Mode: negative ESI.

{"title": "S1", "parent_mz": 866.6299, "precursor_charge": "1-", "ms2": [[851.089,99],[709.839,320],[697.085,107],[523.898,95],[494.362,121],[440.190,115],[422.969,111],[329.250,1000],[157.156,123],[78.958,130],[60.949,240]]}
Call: A weak lead: PC O-40:5, C48H88NO7P, [M+HCOO]-. Elutes at 669 s.

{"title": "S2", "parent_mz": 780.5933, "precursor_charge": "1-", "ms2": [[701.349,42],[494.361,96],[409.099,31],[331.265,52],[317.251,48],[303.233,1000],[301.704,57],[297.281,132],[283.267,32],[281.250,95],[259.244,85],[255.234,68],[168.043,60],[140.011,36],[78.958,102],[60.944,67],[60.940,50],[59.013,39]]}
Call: Likely formula C45H84NO7P ([M-H]-, ion C45H83NO7P-). Elutes at 670 s.
Peak formulas, by exact mass: m/z 255.234 C16H31O2- | m/z 259.244 C19H31- | m/z 281.250 C18H33O2- | m/z 297.281 C19H37O2- | m/z 303.233 C20H31O2- | m/z 317.251 C21H33O2- | m/z 331.265 C22H35O2-

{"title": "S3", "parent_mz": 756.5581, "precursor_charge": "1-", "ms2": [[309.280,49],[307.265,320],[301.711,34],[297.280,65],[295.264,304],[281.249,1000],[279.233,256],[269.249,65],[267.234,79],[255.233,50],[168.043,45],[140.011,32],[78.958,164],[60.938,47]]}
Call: Likely formula C42H80NO8P ([M-H]-, ion C42H79NO8P-). Class: Glycerophospholipids. Elutes at 674 s.
Peak formulas, by exact mass: m/z 267.234 C17H31O2- | m/z 279.233 C18H31O2- | m/z 281.249 C18H33O2- | m/z 297.280 C19H37O2- | m/z 307.265 C20H35O2- | m/z 309.280 C20H37O2-

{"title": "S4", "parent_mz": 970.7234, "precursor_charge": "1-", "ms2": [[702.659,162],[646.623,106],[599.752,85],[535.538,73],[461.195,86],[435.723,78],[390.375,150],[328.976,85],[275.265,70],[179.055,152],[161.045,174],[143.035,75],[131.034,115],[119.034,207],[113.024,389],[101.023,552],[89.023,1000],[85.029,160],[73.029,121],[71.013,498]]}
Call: Composition C54H100NO13-; not identified further. A better scan would help confirm this. Elutes at 720 s.

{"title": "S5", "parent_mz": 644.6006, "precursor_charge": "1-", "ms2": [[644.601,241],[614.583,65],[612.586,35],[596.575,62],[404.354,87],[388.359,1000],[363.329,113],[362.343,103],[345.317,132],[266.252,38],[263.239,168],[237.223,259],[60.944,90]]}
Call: A weak lead: Cer 42:3;O2, C42H79NO3, [M-H]-. Elutes at 730 s.
Peak formulas, by exact mass: m/z 237.223 C16H29O- | m/z 263.239 C18H31O- | m/z 345.317 C24H41O- | m/z 363.329 C24H43O2- | m/z 388.359 C26H46NO- | m/z 404.354 C26H46NO2- | m/z 644.601 precursor

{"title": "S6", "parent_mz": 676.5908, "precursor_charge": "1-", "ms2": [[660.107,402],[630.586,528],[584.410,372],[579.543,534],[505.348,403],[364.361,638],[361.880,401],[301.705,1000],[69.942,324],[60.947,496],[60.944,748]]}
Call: Reads as inorganic or metal-containing ion. Elutes at 742 s.

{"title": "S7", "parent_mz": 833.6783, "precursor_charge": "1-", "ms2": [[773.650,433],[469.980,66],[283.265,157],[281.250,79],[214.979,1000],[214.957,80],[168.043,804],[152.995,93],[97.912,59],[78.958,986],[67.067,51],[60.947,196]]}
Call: Composition C46H94N2O8P-; not identified further. Elutes at 745 s.

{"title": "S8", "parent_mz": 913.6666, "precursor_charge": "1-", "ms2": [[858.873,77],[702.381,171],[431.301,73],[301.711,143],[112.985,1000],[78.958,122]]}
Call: Tentative composition C48H95N2NaO10P-. This ion alone may not settle the call. Elutes at 749 s.

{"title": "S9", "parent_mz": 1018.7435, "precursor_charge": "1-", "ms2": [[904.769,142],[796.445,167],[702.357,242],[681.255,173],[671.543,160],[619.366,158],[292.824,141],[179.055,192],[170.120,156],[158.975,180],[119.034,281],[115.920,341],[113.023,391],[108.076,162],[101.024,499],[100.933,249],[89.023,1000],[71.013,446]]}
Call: Tentative composition C55H104NO15-. Elutes at 760 s.

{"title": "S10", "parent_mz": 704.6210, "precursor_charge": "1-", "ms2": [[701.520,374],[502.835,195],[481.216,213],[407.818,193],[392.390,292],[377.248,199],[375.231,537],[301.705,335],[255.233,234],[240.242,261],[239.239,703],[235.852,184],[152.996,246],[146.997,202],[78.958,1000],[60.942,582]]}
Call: Tentative composition C44H82NO5-. The call may need more than this one scan. Much of the strong signal is not assigned to this ion. Elutes at 774 s.

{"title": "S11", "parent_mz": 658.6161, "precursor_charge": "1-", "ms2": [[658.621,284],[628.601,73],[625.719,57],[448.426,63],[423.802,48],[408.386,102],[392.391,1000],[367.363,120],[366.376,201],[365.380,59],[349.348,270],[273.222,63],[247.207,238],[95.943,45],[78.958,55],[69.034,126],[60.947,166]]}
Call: Formula candidates: C43H80NO3- (52% of fragment height). The first would be C43H81NO3 as [M-H]-. Assuming C43H80NO3-: assigned ions: 408.386 C26H50NO2-, 392.391 C26H50NO-, 366.376 C24H48NO-, 365.380 C25H49O-, 349.348 C24H45O-, 247.207 C17H27O-. Elutes at 775 s.

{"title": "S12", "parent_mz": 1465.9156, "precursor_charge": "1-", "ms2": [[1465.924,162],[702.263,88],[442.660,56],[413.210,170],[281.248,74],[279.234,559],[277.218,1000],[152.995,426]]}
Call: Tentative composition C81H136NaO17P2-. Class: Glycerophospholipids. This ion alone may not settle the call. Elutes at 794 s.
Peak formulas, by exact mass: m/z 277.218 C18H29O2- | m/z 279.234 C18H31O2- | m/z 281.248 C16H34NaO2- | m/z 413.210 C19H35NaO6P- | m/z 1465.924 precursor

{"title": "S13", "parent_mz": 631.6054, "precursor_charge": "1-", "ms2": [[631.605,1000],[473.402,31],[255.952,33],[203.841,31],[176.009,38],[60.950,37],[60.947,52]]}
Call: Reads as inorganic or metal-containing ion. Elutes at 809 s.

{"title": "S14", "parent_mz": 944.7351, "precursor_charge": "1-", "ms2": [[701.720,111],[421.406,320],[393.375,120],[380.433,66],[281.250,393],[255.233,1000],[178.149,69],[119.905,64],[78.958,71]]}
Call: Likely formula C52H102NO8P ([M+HCOO]-, ion C53H103NO10P-). A better scan would help confirm this. Elutes at 810 s.
Peak formulas, by exact mass: m/z 255.233 C16H31O2- | m/z 281.250 C18H33O2- | m/z 393.375 C26H49O2- | m/z 421.406 C28H53O2- | m/z 701.720 C48H93O2-

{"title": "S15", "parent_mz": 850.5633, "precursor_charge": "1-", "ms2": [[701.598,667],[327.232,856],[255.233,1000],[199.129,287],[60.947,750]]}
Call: A weak lead: PC 38:6, C46H80NO8P, [M+HCOO]-. Elutes at 843 s.
Peak formulas, by exact mass: m/z 255.233 C16H31O2- | m/z 327.232 C15H36O5P-

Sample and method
Organism or sample type: Danio rerio
Mass spectrometer: Thermo Q Exactive HF-X Orbitrap
Run details: method: reversed phase C18, positive/negative switching, lipidomics; genotype: tango2 mutant; time: 4 weeks; material: muscle; chromatography: Reversed phase; ACQUITY UPLC BEH C18 (100 x 2.1mm,1.7um)
Study: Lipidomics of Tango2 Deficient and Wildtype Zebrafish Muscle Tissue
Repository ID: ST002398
